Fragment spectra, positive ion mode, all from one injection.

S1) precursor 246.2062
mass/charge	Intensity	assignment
70.066	34	C4H8N+
71.069	14
72.045	2
81.070	20	C6H9+
83.086	6	C6H11+
85.065	2
95.086	52	C7H11+
97.102	4	C7H13+
98.060	12	C5H8NO+
98.096	2
99.064	6
109.102	20	C8H13+
120.081	32	C8H10N+
121.084	39
151.148	26	C11H19+ (C2H9NO3 lost)
154.074	6
155.078	6
168.175	12	C11H22N+ (C2H6O3 lost)
173.116	4
185.173	3
186.185	100	C11H24NO+ (C2H4O2 lost)
198.186	5	C12H24NO+ (CH4O2 lost)
210.185	16	C13H24NO+ (2 H2O lost)
218.137	6
228.196	46	C13H26NO2+ (H2O lost)
Interpretation: Probably Cer 13:0;O2, C13H27NO3, as [M+H]+. RT = 533 s

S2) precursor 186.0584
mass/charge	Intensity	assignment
71.050	6	C4H7O+
71.086	2
79.055	3
81.070	59	C6H9+
83.086	11	C6H11+
85.065	5	C5H9O+
95.086	93	C7H11+ (CHNO2S lost)
97.102	10
99.027	3
99.081	3
109.102	41
111.117	2
126.037	100	C6H8NS+ (piece *CCc1scnc1C)
144.138	13
151.148	10
168.139	3
186.058	19	C8H12NO2S+ precursor
Interpretation: Likely CC(=O)OCCc1scnc1C (C8H11NO2S, [M+H]+). RT = 536 s.
Ranked candidates for C8H11NO2S [M+H]+: 0.75 CC(=O)OCCc1scnc1C; 0.25 not listed

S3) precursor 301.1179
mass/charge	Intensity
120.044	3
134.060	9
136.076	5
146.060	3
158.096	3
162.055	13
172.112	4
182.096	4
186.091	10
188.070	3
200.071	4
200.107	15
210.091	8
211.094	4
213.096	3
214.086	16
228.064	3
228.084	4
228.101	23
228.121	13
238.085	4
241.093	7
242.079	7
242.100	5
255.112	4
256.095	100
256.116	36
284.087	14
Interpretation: Tentative composition C16H17N2O4+. This scan alone may not settle the call. RT = 537 s

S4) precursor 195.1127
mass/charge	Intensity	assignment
70.066	43	C4H8N+
72.081	69	C4H10N+
73.040	16	C2H5N2O+
79.055	12	C6H7+
81.070	100	C6H9+
93.070	21	C7H9+
95.086	68	C7H11+
96.089	16
98.060	31	C5H8NO+ (C5H7NO lost)
105.070	13	C8H9+ (C2H6N2O2 lost)
107.086	26	C8H11+ (C2H4N2O2 lost)
109.065	39	C7H9O+ (C3H6N2O lost)
109.101	23	C8H13+ (C2H2N2O2 lost)
119.086	13	C9H11+ (CH4N2O2 lost)
123.055	17	C6H7N2O+ (C4H8O lost)
123.081	12	C8H11O+ (C2H4N2O lost)
124.112	18	C8H14N+ (C2HNO2 lost)
129.066	13	C5H9N2O2+ (C5H6 lost)
133.101	25
137.096	16	C9H13O+ (CH2N2O lost)
137.132	19
147.044	12
151.112	28
152.107	12	C9H14NO+ (HNCO lost)
161.096	17
169.134	35
179.107	58
180.138	13
Interpretation: Tentative composition C10H15N2O2+. RT = 538 s

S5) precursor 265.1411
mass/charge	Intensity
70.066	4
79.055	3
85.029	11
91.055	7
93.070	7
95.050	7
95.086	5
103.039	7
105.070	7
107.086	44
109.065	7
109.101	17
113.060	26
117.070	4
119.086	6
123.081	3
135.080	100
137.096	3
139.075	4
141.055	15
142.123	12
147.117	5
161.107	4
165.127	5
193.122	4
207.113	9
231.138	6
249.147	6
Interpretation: Small ions: 165.127 C11H17O+, 142.123 C8H16NO+, 141.055 C7H9O3+, 113.060 C6H9O2+, 109.101 C8H13+, 109.065 C7H9O+, 107.086 C8H11+, 103.039 C4H7O3+, 95.086 C7H11+, 95.050 C6H7O+, 93.070 C7H9+, 85.029 C4H5O2+. No confident formula. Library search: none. RT = 538 s

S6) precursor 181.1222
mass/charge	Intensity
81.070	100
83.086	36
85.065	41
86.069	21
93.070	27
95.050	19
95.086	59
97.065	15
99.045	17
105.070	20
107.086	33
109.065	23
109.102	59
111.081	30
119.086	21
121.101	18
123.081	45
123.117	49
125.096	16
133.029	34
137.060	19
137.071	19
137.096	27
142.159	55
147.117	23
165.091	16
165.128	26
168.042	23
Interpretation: Neutral losses: C2H4O2 to 121.101. Small ions: 165.128 C11H17O+, 165.091 C10H13O2+, 147.117 C11H15+, 137.096 C9H13O+, 137.071 C7H9N2O+, 137.060 C8H9O2+, 125.096 C8H13O+, 123.117 C9H15+, 123.081 C8H11O+, 121.101 C9H13+, 119.086 C9H11+, 111.081 C7H11O+, 109.102 C8H13+, 109.065 C7H9O+, 107.086 C8H11+, 105.070 C8H9+, 99.045 C5H7O2+, 97.065 C6H9O+, 95.086 C7H11+, 95.050 C6H7O+, 93.070 C7H9+, 85.065 C5H9O+, 83.086 C6H11+, 81.070 C6H9+. No confident formula. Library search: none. RT = 539 s

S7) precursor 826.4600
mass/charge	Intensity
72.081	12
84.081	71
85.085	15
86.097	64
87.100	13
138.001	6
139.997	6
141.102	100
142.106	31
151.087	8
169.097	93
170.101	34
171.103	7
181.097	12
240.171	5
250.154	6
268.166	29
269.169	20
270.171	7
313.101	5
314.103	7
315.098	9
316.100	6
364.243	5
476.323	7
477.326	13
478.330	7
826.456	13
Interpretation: Small ions: 169.097 C8H13N2O2+, 151.087 C8H11N2O+, 141.102 C7H13N2O+, 86.097 C5H12N+, 84.081 C5H10N+. No confident formula. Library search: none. RT = 540 s

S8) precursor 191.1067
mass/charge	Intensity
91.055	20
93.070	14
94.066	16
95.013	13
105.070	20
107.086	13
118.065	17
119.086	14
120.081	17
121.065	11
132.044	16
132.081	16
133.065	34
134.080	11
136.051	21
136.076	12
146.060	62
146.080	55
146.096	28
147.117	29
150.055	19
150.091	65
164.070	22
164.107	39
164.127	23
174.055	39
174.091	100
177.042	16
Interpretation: Neutral losses: CO2 to 147.117. Small ions: 150.091 C9H12NO+, 147.117 C11H15+, 146.096 C10H12N+, 136.076 C8H10NO+, 136.051 C6H6N3O+, 133.065 C9H9O+, 132.081 C9H10N+, 121.065 C8H9O+, 120.081 C8H10N+, 119.086 C9H11+, 118.065 C8H8N+, 107.086 C8H11+, 105.070 C8H9+, 95.013 C5H3O2+, 93.070 C7H9+, 91.055 C7H7+. No confident formula. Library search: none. RT = 542 s

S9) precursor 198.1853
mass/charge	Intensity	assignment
71.086	3
72.045	10	C3H6NO+
81.071	4
83.086	60	C6H11+
95.086	3
97.102	21	C7H13+
109.102	3
121.101	2
123.034	2
142.123	2
153.091	2
155.107	5
156.139	5	C9H18NO+ (C3H6 lost)
156.175	100	C10H22N+ (C2H2O lost)
198.185	31	C12H24NO+ precursor
Interpretation: Ion C12H24NO+, likely [M+H]+ of C12H23NO; structure open. RT = 543 s

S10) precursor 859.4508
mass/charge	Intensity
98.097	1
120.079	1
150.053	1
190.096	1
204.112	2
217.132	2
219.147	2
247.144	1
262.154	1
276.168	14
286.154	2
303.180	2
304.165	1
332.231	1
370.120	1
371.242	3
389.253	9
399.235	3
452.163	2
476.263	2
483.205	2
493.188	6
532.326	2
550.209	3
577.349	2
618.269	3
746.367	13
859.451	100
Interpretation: Small ions: 98.097 C6H12N+. No confident formula. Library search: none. RT = 544 s

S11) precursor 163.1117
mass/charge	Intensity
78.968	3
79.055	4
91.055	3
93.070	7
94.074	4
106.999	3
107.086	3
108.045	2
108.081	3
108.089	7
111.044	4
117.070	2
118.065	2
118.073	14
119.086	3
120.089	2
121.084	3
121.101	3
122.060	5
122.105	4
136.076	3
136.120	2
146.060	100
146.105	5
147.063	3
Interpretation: Tentative composition C11H15O+. Much of the strong signal is not assigned to this ion. RT = 546 s

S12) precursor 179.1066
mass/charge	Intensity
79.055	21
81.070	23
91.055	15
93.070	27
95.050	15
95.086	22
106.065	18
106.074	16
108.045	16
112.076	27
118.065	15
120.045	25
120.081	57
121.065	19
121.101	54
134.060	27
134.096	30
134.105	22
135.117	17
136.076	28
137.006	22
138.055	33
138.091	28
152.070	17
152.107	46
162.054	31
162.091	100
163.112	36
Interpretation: Neutral losses: CO2 to 135.117. Small ions: 163.112 C11H15O+, 136.076 C8H10NO+, 135.117 C10H15+, 134.096 C9H12N+, 134.060 C8H8NO+, 121.101 C9H13+, 121.065 C8H9O+, 120.081 C8H10N+, 118.065 C8H8N+, 112.076 C6H10NO+, 108.045 C6H6NO+, 106.065 C7H8N+, 95.086 C7H11+, 95.050 C6H7O+, 93.070 C7H9+, 91.055 C7H7+, 81.070 C6H9+, 79.055 C6H7+. No confident formula. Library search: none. RT = 546 s

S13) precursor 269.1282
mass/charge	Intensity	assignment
72.045	14	C3H6NO+
73.029	17	C3H5O2+
81.070	12	C6H9+
83.086	23	C6H11+
84.045	25	C4H6NO+
91.055	4
95.086	24	C7H11+
97.102	8
105.070	4
109.102	11	C8H13+
127.112	7
137.096	5	C9H13O+
149.096	6	C10H13O+
151.148	5
155.107	5
156.175	43
167.107	6
168.175	5
185.071	6	C11H9N2O+ (C5H8O lost)
206.083	4
207.092	9	C14H11N2+ (C2H6O2 lost)
210.185	100
211.086	13	C13H11N2O+ (C3H6O lost)
228.196	12
235.086	14	C15H11N2O+ (CH6O lost)
235.169	5
243.140	5
253.097	47	C15H13N2O2+ (CH4 lost)
Interpretation: Tentative composition C16H17N2O2+. This ion alone may not settle the call. RT = 547 s

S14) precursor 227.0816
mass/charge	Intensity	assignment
140.049	2
185.071	100	C11H9N2O+ (C2H2O lost)
185.173	2
213.066	67	C12H9N2O2+ (CH2 lost)
227.081	18	C13H11N2O2+ precursor
Interpretation: Tentatively methyl 9H-pyrido[3,4-b]indole-3-carboxylate, COC(=O)c1cc2c(cn1)[nH]c1ccccc12 (C13H10N2O2, [M+H]+). RT = 550 s.
Ranked candidates for C13H10N2O2 [M+H]+: 0.63 methyl 9H-pyrido[3,4-b]indole-3-carboxylate, COC(=O)c1cc2c(cn1)[nH]c1ccccc12; 0.12 COC(=O)c1nccc2c1[nH]c1ccccc12; 0.25 not listed

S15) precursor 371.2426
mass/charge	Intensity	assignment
71.050	10	C4H7O+
81.071	12	C6H9+
93.070	13	C7H9+
95.086	12	C7H11+
105.070	14	C8H9+
107.086	15	C8H11+
109.102	12	C8H13+
119.086	28	C9H11+
121.101	20	C9H13+
123.081	22	C8H11O+
125.096	15	C8H13O+
127.112	38	C8H15O+
133.101	11	C10H13+
135.081	21	C9H11O+
145.101	12	C11H13+
147.081	13	C10H11O+
155.107	14	C9H15O2+
158.154	11
165.127	10	C11H17O+
172.206	30
200.165	18
213.127	14
231.138	16
237.149	19	C14H21O3+
249.149	100
299.201	14	C20H27O2+ (H8O4 lost)
317.211	28	C20H29O3+ (3 H2O lost)
335.222	14	C20H31O4+ (2 H2O lost)
Interpretation: Ion C20H35O6+, likely [M+H]+ of C20H34O6; structure open. RT = 550 s

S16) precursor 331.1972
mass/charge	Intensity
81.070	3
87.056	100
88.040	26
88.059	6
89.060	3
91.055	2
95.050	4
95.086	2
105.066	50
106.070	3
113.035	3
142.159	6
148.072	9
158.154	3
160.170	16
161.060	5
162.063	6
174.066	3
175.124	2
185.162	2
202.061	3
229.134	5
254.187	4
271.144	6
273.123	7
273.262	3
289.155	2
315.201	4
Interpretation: Small ions: 160.170 C9H22NO+, 142.159 C9H20N+, 105.066 C3H9N2O2+, 88.040 C3H6NO2+, 87.056 C3H7N2O+. Formula candidates: C14H27N4O5+ 0.20. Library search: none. RT = 550 s

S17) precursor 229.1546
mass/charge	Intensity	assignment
73.040	5	C2H5N2O+
81.070	4
83.050	5	C5H7O+
83.086	9	C6H11+
84.045	5	C4H6NO+
84.081	3
98.060	2
98.097	2
105.070	7	C8H9+
107.086	2
112.076	9	C6H10NO+
112.112	4	C7H14N+
120.081	16	C8H10N+
123.117	4	C9H15+
126.091	5	C7H12NO+
140.143	3
142.159	10	C9H20N+ (C2HNO3 lost)
151.112	3
154.086	2
168.138	100	C10H18NO+ (CH3NO2 lost)
170.154	4
185.165	9	C10H21N2O+ (CO2 lost)
186.091	5
213.102	6
213.160	23
214.144	20
Interpretation: Tentative composition C11H21N2O3+. RT = 553 s

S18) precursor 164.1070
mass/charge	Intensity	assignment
81.070	7	C6H9+ (C4H5NO lost)
82.074	5
93.070	8	C7H9+ (C3H5NO lost)
94.074	6
95.050	5	C6H7O+ (C4H7N lost)
95.086	6	C7H11+ (C3H3NO lost)
96.090	7
103.055	7	C8H7+ (C2H7NO lost)
105.070	29	C8H9+ (C2H5NO lost)
106.073	33
107.077	33
107.086	6	C8H11+ (C2H3NO lost)
108.045	22	C6H6NO+ (C4H8 lost)
108.089	13
110.061	13	C6H8NO+ (C4H6 lost)
110.069	8
110.097	5	C7H12N+ (C3H2O lost)
110.105	6
120.081	100	C8H10N+ (C2H4O lost)
122.097	7	C8H12N+ (C2H2O lost)
124.076	5	C7H10NO+ (C3H4 lost)
124.084	6
124.104	8
125.006	12
138.055	64
148.021	7
148.075	17	C9H10NO+ (CH4 lost)
148.120	9
Interpretation: Ion C10H14NO+, likely [M+H]+ of C10H13NO; structure open. RT = 554 s

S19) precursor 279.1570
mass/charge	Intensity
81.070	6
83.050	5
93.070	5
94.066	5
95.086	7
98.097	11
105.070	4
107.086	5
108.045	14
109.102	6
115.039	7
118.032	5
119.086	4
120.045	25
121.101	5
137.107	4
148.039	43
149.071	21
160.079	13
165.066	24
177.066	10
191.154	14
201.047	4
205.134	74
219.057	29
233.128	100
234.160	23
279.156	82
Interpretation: Tentative composition C14H24NaO4+. This scan alone may not settle the call. Much of the strong signal is not assigned to this ion. RT = 555 s

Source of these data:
Organism or sample type: Streptomyces scabies
Mass spectrometer: Q Exactive
Extract: methanol
Genotype: knockout
Medium: YMS
Title: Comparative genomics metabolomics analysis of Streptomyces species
